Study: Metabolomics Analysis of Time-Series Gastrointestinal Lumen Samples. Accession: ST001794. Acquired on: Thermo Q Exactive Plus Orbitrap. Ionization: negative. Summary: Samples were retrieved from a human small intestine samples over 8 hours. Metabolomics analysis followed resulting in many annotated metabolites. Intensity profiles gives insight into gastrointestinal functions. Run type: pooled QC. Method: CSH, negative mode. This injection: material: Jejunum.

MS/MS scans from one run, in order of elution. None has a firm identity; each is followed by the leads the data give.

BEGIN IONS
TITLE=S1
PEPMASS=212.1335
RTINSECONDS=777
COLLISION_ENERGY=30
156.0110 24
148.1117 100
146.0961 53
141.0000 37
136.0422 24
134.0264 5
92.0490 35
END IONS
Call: Formula: undetermined. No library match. The spectrum may be mixed.

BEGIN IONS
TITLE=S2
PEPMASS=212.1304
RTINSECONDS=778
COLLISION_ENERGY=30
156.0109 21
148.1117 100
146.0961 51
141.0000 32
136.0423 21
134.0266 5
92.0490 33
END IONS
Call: Formula: undetermined. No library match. The spectrum may be mixed.

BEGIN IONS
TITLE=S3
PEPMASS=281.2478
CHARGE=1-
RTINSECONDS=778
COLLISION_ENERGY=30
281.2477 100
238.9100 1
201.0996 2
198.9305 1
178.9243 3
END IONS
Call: Composition C18H33O2-; not identified further.

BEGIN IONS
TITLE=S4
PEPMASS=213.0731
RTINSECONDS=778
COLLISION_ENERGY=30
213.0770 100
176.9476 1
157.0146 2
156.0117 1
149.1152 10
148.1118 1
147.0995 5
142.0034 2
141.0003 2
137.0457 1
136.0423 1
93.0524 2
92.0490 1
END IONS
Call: Formula: undetermined. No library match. The spectrum may be mixed.

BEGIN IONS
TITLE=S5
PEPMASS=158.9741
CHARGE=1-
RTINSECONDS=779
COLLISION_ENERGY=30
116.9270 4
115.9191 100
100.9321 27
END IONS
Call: Likely inorganic or metal-containing ion. Estimated probability 0.80.

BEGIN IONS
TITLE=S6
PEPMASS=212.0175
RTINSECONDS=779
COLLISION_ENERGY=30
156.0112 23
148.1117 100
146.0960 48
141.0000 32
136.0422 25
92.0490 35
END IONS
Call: Formula: undetermined. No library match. The spectrum may be mixed.

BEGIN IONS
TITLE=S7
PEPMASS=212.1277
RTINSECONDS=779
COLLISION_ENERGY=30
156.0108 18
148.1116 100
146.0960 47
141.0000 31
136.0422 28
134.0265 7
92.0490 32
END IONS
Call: Precursor loses CH2O2 + H2O to 148.1116. Formula: undetermined. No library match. The spectrum may be mixed.

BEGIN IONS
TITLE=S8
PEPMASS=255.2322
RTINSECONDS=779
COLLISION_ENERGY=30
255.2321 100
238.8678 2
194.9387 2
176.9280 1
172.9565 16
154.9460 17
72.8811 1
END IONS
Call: Best ion formula, uncertain: C16H31O2-.

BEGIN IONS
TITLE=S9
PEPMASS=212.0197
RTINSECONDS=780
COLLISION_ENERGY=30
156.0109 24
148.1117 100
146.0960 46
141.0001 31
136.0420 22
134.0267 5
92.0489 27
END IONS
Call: Formula: undetermined. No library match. The spectrum may be mixed.
